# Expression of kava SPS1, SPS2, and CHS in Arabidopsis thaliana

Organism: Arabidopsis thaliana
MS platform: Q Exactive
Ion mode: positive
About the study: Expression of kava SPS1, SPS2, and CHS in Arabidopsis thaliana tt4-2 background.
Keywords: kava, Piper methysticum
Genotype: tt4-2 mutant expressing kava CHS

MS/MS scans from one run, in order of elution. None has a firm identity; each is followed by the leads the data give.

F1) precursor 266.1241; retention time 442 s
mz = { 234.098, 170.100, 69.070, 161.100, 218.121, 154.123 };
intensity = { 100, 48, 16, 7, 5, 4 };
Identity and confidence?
Best ion formula, uncertain: C11H24NO2S2+. Estimated probability 0.58.
Fragment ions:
- 234.098 C10H20NOS2+ (loss of CH4O)
- 218.121 C10H20NO2S+ (loss of CH4S)
- 170.100 C9H16NS+ (loss of C2H8O2S)
- 161.100 C8H17OS+ (loss of C3H7NOS)
- 154.123 C9H16NO+ (loss of C2H8OS2)
- 69.070 C5H9+ (loss of C6H15NO2S2)
Chance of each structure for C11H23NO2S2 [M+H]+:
- 15% COC(=S)NCCCCCCCC[S+](C)[O-] (in silico)
- 85% not listed

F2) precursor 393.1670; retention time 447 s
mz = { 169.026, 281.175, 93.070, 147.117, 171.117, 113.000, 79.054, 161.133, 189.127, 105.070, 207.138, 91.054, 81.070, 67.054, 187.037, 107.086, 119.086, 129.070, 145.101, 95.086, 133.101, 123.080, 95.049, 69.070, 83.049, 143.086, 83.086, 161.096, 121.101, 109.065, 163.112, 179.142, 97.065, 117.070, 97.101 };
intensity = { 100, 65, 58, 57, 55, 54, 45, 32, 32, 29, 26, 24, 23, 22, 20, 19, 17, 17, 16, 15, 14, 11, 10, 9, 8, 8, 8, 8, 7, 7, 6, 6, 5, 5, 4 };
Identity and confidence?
Small ions: 171.117 C13H15+, 163.112 C11H15O+, 161.133 C12H17+, 147.117 C11H15+, 145.101 C11H13+, 143.086 C11H11+, 133.101 C10H13+, 129.070 C10H9+, 123.080 C8H11O+, 121.101 C9H13+, 119.086 C9H11+, 109.065 C7H9O+, 107.086 C8H11+, 105.070 C8H9+, 97.065 C6H9O+, 95.086 C7H11+, 95.049 C6H7O+, 93.070 C7H9+, 91.054 C7H7+, 83.086 C6H11+, 83.049 C5H7O+, 81.070 C6H9+, 79.054 C6H7+, 69.070 C5H9+, 67.054 C5H7+. Candidate ion formulas, none certain: C17H30O8P+ 0.44; C22H26NaO5+ 0.18. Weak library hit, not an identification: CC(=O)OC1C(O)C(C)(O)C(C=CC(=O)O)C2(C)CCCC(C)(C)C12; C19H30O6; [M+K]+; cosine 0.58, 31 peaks.

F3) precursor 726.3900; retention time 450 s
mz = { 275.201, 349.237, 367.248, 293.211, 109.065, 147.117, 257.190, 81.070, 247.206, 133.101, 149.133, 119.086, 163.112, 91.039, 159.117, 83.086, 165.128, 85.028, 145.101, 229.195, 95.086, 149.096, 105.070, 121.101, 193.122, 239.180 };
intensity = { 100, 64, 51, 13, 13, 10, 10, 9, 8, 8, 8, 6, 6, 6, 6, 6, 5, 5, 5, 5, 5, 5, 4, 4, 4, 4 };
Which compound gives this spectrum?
Ion C33H60NO16+, likely [M+NH4]+ of C33H56O16; structure open. Estimated probability 0.77.
Fragment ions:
- 367.248 C21H35O5+
- 349.237 C21H33O4+
- 293.211 C18H29O3+
- 275.201 C18H27O2+
- 257.190 C18H25O+
- 247.206 C17H27O+
- 239.180 C18H23+
- 229.195 C17H25+
- 193.122 C12H17O2+
- 165.128 C11H17O+
- 163.112 C11H15O+
- 159.117 C12H15+
- 149.133 C11H17+
- 149.096 C10H13O+
- 147.117 C11H15+
- 145.101 C11H13+
- 133.101 C10H13+
- 121.101 C9H13+
- 119.086 C9H11+
- 109.065 C7H9O+
- 105.070 C8H9+
- 95.086 C7H11+
- 91.039 C3H7O3+
- 85.028 C4H5O2+
- 83.086 C6H11+
- 81.070 C6H9+

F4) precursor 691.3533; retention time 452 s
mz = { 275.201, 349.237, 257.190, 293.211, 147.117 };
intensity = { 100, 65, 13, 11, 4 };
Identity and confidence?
[M+H]+ of C33H54O15; a weak lead is CCC=CCC1C(=O)C=CC1CCCCCCCC(=O)OC(CO)COC1OC(COC2OC(CO)C(O)C(O)C2O)C(O)C(O)C1O or something close to it. Estimated probability 0.51.
Fragment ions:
- 349.237 C21H33O4+
- 293.211 C18H29O3+
- 275.201 C18H27O2+
- 257.190 C18H25O+
- 147.117 C11H15+

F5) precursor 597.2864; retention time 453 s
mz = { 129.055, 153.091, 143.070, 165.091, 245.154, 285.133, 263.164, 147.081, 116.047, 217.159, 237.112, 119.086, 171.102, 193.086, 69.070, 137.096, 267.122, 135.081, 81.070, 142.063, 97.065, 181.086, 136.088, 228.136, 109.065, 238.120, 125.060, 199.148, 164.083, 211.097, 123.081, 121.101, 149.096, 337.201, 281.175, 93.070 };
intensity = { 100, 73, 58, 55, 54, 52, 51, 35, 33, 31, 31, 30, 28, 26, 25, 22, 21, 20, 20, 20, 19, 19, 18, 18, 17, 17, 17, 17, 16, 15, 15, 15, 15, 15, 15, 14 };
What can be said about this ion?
Best ion formula, uncertain: C28H46NaO12+. The call may need more than this one scan. Estimated probability 0.53.
Fragment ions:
- 337.201 C19H29O5+
- 285.133 C14H21O6+
- 281.175 C16H25O4+
- 267.122 C14H19O5+
- 263.164 C16H23O3+
- 245.154 C16H21O2+
- 238.120 C13H18O4+•
- 237.112 C13H17O4+
- 217.159 C15H21O+
- 211.097 C11H15O4+
- 199.148 C15H19+
- 193.086 C11H13O3+
- 181.086 C10H13O3+
- 171.102 C9H15O3+
- 165.091 C10H13O2+
- 164.083 C10H12O2+•
- 153.091 C9H13O2+
- 149.096 C10H13O+
- 147.081 C10H11O+
- 143.070 C7H11O3+
- 137.096 C9H13O+
- 136.088 C9H12O+•
- 135.081 C9H11O+
- 129.055 C6H9O3+
- 125.060 C7H9O2+
- 123.081 C8H11O+
- 121.101 C9H13+
- 119.086 C9H11+
- 109.065 C7H9O+
- 97.065 C6H9O+
- 93.070 C7H9+
- 81.070 C6H9+
- 69.070 C5H9+

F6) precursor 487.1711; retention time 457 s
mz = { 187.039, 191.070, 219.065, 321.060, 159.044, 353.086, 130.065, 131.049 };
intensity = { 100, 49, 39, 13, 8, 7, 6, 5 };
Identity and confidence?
Ion C24H27N2O9+, likely [M+NH4]+ of C24H23NO9; structure open. Estimated probability 0.73.
Fragment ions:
- 353.086 C16H17O9+ (loss of C8H10N2)
- 321.060 C15H13O8+ (loss of C9H14N2O)
- 219.065 C12H11O4+
- 191.070 C11H11O3+
- 187.039 C11H7O3+
- 159.044 C10H7O2+
- 131.049 C9H7O+
- 130.065 C9H8N+

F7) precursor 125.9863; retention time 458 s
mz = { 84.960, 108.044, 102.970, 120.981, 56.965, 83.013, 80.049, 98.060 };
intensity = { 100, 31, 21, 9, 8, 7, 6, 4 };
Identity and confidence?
Likely calcium adduct ion: CaC3H4NO2+. Estimated probability 0.65.

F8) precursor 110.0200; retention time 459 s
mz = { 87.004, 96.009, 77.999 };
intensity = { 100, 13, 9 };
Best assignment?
Likely magnesium adduct ion: MgC2H4N3O+. Estimated probability 0.92.
